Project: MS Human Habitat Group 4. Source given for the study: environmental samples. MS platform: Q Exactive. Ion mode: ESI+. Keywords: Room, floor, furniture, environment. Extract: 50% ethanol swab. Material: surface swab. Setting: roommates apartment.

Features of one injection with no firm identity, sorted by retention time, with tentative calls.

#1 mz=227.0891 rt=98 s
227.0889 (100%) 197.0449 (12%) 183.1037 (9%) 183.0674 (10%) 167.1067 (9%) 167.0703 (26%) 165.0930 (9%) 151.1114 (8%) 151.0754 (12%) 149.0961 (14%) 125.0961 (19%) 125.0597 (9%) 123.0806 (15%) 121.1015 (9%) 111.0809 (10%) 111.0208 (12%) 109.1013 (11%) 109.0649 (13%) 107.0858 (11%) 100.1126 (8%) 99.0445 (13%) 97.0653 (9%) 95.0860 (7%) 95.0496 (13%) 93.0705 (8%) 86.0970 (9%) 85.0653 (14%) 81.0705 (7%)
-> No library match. No confident formula. Fragments with one fitting formula: 111.0809 C7H11O+, 99.0445 C5H7O2+, 97.0653 C6H9O+, 95.0860 C7H11+, 85.0653 C5H9O+, 81.0705 C6H9+.

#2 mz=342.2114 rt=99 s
325.0915 (8%) 297.1543 (9%)(C12H25O8+ (loss of C2H7N)) 283.1746 (6%)(C12H27O7+ (loss of C2H5NO)) 199.0603 (4%) 182.0529 (8%) 181.0494 (100%)(C9H9O4+ (loss of C5H23NO4)) 177.1123 (4%) 175.0986 (4%) 155.0699 (6%)(C8H11O3+ (loss of C6H21NO5)) 140.0469 (5%) 133.0860 (9%) 109.0287 (4%) 103.0393 (9%)(C4H7O3+) 89.0601 (13%)(C4H9O2+) 87.0445 (8%)(C4H7O2+) 85.0289 (4%) 81.0341 (8%)(C5H5O+)
-> Tentative composition C14H32NO8+.

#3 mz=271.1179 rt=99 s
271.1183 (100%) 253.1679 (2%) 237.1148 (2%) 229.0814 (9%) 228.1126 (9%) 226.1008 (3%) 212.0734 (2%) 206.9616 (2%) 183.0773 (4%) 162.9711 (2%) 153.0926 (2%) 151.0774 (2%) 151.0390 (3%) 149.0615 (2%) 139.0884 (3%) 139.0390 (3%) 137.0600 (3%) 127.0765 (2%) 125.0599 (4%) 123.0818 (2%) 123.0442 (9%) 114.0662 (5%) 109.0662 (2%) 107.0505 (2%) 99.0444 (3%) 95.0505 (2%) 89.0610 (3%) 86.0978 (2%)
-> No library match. No confident formula. Neutral losses: HNCO to 228.1126, C6H10O4 to 125.0599, C6H10O5 to 109.0662. Fragments with one fitting formula: 125.0599 C7H9O2+, 123.0442 C7H7O2+, 114.0662 C4H8N3O+, 99.0444 C5H7O2+.

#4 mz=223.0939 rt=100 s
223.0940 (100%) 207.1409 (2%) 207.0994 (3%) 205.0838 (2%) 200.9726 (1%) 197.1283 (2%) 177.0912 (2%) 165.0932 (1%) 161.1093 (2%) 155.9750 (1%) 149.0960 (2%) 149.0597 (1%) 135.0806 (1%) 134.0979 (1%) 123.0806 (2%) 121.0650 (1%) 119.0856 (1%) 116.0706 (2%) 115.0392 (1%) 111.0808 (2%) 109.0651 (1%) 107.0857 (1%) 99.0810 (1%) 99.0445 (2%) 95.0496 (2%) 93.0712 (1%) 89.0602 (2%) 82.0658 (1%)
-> Tentative composition C10H16NaO4+.

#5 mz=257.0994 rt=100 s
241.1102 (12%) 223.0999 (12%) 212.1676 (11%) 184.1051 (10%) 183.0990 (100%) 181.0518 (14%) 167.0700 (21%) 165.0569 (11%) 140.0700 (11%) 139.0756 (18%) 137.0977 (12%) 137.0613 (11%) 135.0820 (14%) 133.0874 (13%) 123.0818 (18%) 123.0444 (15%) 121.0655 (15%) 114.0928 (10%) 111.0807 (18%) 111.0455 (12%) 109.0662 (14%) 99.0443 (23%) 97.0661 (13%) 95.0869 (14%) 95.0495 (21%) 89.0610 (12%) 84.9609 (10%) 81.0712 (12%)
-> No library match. No confident formula. Neutral losses: C2H2O3 to 183.0990. Fragments with one fitting formula: 121.0655 C8H9O+, 111.0807 C7H11O+, 99.0443 C5H7O2+, 95.0495 C6H7O+.

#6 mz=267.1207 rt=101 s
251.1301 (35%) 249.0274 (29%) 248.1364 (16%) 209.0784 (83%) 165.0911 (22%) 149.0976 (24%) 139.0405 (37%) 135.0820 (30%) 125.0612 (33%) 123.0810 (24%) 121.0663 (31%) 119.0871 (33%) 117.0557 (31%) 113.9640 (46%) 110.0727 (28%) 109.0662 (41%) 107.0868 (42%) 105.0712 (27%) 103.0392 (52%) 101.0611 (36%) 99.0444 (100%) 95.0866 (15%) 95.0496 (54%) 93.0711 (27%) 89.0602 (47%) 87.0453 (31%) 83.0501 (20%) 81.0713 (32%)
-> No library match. No confident formula. Fragments with one fitting formula: 123.0810 C8H11O+, 103.0392 C4H7O3+, 99.0444 C5H7O2+, 95.0496 C6H7O+, 89.0602 C4H9O2+.

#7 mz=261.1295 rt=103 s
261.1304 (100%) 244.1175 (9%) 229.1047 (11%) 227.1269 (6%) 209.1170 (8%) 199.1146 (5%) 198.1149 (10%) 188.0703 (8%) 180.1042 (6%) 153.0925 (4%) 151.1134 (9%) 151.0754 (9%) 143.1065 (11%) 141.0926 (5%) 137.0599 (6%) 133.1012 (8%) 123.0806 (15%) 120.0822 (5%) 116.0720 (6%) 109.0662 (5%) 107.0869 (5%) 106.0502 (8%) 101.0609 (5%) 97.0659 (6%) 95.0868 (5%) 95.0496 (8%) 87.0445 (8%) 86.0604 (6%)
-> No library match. No confident formula. Neutral losses: CH4O to 229.1047. Fragments with one fitting formula: 123.0806 C8H11O+, 95.0496 C6H7O+.

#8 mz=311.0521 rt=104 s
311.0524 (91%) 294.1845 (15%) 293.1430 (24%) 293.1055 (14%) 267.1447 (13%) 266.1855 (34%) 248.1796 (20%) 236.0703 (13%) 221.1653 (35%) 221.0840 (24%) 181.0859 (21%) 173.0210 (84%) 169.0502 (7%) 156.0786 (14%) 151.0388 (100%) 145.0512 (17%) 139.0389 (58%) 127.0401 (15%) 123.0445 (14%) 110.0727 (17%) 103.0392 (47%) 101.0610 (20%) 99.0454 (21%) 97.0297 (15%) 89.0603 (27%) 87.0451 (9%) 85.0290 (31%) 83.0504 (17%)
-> Ion formula C15H12NaO6+; adduct and structure open. This ion alone may not settle the call.

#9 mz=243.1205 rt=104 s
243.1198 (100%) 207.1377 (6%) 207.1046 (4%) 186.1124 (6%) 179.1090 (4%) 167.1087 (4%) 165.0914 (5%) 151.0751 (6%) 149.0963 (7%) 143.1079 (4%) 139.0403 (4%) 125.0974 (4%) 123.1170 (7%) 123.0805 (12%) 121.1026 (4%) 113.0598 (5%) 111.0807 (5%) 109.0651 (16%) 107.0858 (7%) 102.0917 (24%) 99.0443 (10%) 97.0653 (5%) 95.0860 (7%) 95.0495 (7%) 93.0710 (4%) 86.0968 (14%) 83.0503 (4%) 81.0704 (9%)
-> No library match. No confident formula. Fragments with one fitting formula: 107.0858 C8H11+, 102.0917 C5H12NO+, 86.0968 C5H12N+, 81.0704 C6H9+.

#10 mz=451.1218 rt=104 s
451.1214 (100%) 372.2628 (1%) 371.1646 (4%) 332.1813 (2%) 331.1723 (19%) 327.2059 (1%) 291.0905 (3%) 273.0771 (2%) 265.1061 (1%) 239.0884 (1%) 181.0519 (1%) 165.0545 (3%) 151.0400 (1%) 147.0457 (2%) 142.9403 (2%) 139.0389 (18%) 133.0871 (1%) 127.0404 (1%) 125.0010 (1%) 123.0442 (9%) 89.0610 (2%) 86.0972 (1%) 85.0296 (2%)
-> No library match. No confident formula. Neutral losses: SO3 to 371.1646. Fragments with one fitting formula: 123.0442 C7H7O2+, 86.0972 C5H12N+.

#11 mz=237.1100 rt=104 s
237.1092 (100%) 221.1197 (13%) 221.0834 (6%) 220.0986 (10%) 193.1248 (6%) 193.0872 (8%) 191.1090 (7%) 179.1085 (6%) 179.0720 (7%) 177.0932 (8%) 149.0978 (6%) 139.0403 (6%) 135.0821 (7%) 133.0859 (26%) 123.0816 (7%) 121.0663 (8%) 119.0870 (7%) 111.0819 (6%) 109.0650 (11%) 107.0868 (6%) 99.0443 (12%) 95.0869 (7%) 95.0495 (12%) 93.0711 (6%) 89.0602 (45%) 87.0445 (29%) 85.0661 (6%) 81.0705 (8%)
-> Likely formula C11H18O4 ([M+Na]+, ion C11H18NaO4+).

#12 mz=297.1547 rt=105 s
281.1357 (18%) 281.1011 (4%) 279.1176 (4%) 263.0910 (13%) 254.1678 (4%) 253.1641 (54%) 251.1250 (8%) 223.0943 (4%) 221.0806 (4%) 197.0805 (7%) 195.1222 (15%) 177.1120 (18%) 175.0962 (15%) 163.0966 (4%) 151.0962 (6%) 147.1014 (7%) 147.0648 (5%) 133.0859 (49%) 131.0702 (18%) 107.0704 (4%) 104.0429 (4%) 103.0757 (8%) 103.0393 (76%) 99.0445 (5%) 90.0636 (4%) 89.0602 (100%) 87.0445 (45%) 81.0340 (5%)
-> Likely magnesium adduct ion: MgC17H23NO2+.

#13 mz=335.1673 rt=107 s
335.1672 (55%)(C13H28NaO8+ (precursor)) 304.1443 (16%) 303.1410 (100%)(C12H24NaO7+ (loss of CH4O))
-> Tentative composition C13H28NaO8+. This ion alone may not settle the call.

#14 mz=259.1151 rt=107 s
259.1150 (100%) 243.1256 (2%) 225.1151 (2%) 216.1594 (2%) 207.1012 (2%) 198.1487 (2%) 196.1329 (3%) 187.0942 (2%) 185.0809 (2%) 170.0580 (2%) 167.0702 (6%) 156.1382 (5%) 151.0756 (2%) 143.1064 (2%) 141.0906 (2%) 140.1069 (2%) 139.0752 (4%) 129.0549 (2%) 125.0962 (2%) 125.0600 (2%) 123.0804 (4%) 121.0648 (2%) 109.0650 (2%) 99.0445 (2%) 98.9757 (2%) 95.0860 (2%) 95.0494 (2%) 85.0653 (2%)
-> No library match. No confident formula. Fragments with one fitting formula: 109.0650 C7H9O+, 95.0860 C7H11+, 95.0494 C6H7O+, 85.0653 C5H9O+.

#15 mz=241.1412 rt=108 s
241.1408 (100%)(C11H22NaO4+ (precursor)) 223.1363 (2%) 223.0990 (3%) 207.1409 (3%) 207.1045 (2%) 205.1222 (2%) 195.1044 (3%) 182.0872 (3%) 181.0836 (24%)(C8H14NaO3+ (loss of C3H8O)) 177.0909 (2%) 167.1088 (2%) 165.0912 (3%) 153.0909 (2%)(C9H13O2+ (loss of C2H9NaO2)) 149.0961 (4%)(C10H13O+ (loss of CH9NaO3)) 137.0960 (2%)(C9H13O+ (loss of C2H9NaO3)) 135.0804 (3%)(C9H11O+ (loss of C2H11NaO3)) 125.0963 (3%) 123.0807 (4%)(C8H11O+ (loss of C3H11NaO3)) 121.0652 (2%)(C8H9O+ (loss of C3H13NaO3)) 109.0651 (7%)(C7H9O+ (loss of C4H13NaO3)) 107.0858 (4%)(C8H11+ (loss of C3H11NaO4)) 99.0445 (6%)(C5H7O2+ (loss of C6H15NaO2)) 97.0653 (2%)(C6H9O+ (loss of C5H13NaO3)) 95.0859 (3%)(C7H11+ (loss of C4H11NaO4)) 95.0496 (5%)(C6H7O+ (loss of C5H15NaO3)) 93.0704 (2%)(C7H9+ (loss of C4H13NaO4)) 85.0653 (2%)(C5H9O+ (loss of C6H13NaO3)) 81.0705 (2%)(C6H9+ (loss of C5H13NaO4))
-> Tentative composition C11H22NaO4+.
